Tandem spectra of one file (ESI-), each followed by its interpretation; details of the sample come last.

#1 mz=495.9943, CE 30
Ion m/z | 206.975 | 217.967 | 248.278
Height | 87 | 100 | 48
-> Reads as inorganic or metal-containing ion. This scan alone may not settle the call. (p = 0.74). RT 91 s.

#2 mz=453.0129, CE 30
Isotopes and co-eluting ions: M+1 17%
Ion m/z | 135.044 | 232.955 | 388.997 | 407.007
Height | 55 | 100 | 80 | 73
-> Reads as inorganic or metal-containing ion. This scan alone may not settle the call. (p = 0.78). RT 82 s.

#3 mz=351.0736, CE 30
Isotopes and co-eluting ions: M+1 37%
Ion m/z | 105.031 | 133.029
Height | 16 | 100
ann | - | C8H5O2-
-> Ion formula probably C16H15O9-. (p = 0.54). RT 89 s.

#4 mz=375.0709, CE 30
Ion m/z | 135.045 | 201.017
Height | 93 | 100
ann | C8H7O2- (piece *C=Cc1ccc(O)c(O)c1) | C9H6NaO4-
-> Likely Chlorogenic Acid, O=C(C=Cc1ccc(O)c(O)c1)OC1CC(O)(C(=O)O)CC(O)C1O (C16H18O9, [M+Na-2H]-). Class: Cinnamic acids and derivatives. This ion alone may not settle the call. (p = 0.79). RT 75 s.

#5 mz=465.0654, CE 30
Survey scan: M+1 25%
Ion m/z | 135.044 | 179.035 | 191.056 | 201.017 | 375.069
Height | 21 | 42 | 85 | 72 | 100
ann | C8H7O2- | C9H7O4- | C7H11O6- | C9H4F3O2- | C16H14F3O7- (C2H2O4 lost)
-> Ion formula probably C18H16F3O11-. This ion alone may not settle the call. (p = 0.86). RT 90 s.

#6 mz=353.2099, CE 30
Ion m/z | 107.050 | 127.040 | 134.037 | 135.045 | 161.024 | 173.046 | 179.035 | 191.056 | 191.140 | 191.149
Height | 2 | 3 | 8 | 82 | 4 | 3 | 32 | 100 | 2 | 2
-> Candidate ion formulas, none certain: C16H34O6P- (score 0.79, explains 90%). If right, neutral C16H35O6P, [M-H]-. The spectrum may be mixed. RT 88 s.

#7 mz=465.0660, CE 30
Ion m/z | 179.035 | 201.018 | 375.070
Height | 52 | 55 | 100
ann | - | - | C16H14F3O7- (C2H2O4 lost)
-> Ion formula probably C18H16F3O11-. This ion alone may not settle the call. (p = 0.77). RT 79 s.

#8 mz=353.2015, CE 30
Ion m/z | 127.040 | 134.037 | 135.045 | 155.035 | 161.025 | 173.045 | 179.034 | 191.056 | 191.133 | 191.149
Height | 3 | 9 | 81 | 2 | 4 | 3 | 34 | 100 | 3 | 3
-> No confident match or formula. The spectrum may be mixed. RT 78 s.

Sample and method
Species: Ipomoea batatas
MS platform: Shimadzu LCMS-9030
Material: leaves
Method: reversed-phase C18, negative mode, Shimadzu LCMS-9030 qTOF
Extract: 80% methanol
Strain: Blesbok
Run details: number: 2
Dataset: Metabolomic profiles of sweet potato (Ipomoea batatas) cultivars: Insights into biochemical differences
